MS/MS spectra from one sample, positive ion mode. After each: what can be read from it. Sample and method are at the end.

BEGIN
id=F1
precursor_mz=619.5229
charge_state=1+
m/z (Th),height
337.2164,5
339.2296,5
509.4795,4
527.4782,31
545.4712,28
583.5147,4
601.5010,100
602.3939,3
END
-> The ion is C39H71O5+. A better scan would help confirm this. Much of the strong signal is not assigned to this ion. Retention time: 58.8 min.

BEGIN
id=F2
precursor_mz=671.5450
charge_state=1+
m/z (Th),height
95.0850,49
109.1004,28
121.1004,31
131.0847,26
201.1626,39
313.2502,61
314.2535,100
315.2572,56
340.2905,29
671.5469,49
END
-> Fragments with one fitting formula: 131.0847 C10H11+, 121.1004 C9H13+, 109.1004 C8H13+, 95.0850 C7H11+. No confident formula. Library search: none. Retention time: 58.8 min.

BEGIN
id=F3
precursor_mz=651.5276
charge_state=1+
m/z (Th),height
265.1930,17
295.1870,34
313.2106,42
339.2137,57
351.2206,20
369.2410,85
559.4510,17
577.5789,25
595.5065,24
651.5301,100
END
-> Tentative composition C43H71O4+. A better scan would help confirm this. Retention time: 58.8 min.

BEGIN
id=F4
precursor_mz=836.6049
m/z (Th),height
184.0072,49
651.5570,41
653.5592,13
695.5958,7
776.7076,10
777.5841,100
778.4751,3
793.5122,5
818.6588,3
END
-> Tentative composition C46H88NNaO8P+. This ion alone may not settle the call. Retention time: 58.8 min.

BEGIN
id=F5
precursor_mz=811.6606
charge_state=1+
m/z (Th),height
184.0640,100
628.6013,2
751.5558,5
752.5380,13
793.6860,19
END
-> A weak lead: SM 42:3;O2, C47H91N2O6P, [M+H]+. This ion alone may not settle the call. Estimated probability 0.67. Retention time: 58.9 min.

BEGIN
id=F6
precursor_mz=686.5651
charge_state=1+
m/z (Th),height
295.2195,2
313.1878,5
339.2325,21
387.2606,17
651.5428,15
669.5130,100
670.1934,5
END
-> The ion is C43H76NO5+. A better scan would help confirm this. Much of the strong signal is not assigned to this ion. Retention time: 58.9 min.

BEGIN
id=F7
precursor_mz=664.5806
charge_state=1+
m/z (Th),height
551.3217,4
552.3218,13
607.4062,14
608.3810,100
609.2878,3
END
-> Tentative composition C41H78NO5+. Much of the strong signal is not assigned to this ion. Retention time: 58.9 min.

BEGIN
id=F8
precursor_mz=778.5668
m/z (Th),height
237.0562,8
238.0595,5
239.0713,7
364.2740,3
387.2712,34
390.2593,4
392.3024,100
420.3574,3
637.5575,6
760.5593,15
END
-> The ion is C45H81NO7P+. Class: Glycerophospholipids. A better scan would help confirm this. Estimated probability 0.90. Retention time: 59.0 min.
Peaks:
  760.5593 C45H79NO6P+ (H2O lost)

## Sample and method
Source: Mus musculus
Method: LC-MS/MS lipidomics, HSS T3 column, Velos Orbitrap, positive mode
Strain: C57BL/6J
Material: lung
Title: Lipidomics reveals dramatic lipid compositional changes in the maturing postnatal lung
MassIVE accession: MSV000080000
